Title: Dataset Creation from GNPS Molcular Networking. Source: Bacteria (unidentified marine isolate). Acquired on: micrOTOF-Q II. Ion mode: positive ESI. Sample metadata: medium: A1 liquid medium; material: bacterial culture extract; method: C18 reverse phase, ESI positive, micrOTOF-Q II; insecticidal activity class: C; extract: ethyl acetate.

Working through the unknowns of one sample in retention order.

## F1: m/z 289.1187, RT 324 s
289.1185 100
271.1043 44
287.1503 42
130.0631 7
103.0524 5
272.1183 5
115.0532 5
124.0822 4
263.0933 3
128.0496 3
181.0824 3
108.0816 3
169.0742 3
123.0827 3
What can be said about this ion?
Ion C15H17N2O4+, likely [M+H]+ of C15H16N2O4; structure open. Confidence 0.87.
Peaks: 289.1185 = C15H17N2O4+ (precursor); 271.1043 = C15H15N2O3+; 169.0742 = C11H9N2+; 128.0496 = C9H6N+; 115.0532 = C9H7+

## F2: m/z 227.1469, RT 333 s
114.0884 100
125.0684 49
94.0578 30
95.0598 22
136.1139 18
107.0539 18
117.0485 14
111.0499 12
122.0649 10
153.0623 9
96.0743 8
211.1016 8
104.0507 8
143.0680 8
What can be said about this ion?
No confident formula. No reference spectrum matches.

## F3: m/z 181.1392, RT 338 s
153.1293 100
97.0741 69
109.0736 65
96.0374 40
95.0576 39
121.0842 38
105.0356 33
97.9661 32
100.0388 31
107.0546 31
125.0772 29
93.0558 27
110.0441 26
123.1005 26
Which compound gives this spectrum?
Low-mass fragments fit 121.0842 C5H13O3+. No confident formula. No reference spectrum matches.

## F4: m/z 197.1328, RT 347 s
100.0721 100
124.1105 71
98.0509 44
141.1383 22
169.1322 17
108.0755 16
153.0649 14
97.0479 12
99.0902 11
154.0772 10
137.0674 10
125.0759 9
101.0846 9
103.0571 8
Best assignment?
No confident formula. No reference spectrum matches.

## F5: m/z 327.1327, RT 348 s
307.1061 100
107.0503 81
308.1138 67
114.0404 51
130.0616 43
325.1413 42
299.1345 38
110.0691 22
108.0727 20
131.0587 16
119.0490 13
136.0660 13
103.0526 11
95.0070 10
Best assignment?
Precursor loses CO to 299.1345. No confident formula. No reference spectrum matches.

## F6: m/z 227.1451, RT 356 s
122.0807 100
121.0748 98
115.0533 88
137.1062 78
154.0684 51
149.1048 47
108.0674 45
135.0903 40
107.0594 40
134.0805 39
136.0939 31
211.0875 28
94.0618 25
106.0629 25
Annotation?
No confident formula. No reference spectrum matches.

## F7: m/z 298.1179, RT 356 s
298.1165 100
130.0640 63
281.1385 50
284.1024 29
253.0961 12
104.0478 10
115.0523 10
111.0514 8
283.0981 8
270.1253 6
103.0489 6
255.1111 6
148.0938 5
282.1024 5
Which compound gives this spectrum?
Composition C16H16N3O3+; not identified further. This scan alone may not settle the call. Confidence 0.95.
Candidates, with the chance of each: Anthramycin, Cc1ccc2c(c1O)NC(O)C1CC(C=CC(N)=O)=CN1C2=O as [M+H-H2O]+ 30%; Cc1ccc2c(c1O)N=CC1CC(C=CC(N)=O)=CN1C2=O as [M+H]+ 3%; none of these 67%
Peaks: 298.1165 = C16H16N3O3+ (precursor); 284.1024 = C15H14N3O3+; 255.1111 = C15H15N2O2+; 253.0961 = C15H13N2O2+; 130.0640 = C9H8N+; 104.0478 = C7H6N+; 103.0489 = C3H7N2O2+

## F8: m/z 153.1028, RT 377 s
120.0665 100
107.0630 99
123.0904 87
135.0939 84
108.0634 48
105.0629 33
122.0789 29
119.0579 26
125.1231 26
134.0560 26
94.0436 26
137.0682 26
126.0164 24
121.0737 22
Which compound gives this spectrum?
Ion C8H13N2O+, likely [M+H]+ of C8H12N2O; structure open. Much of the strong signal is not assigned to this ion.
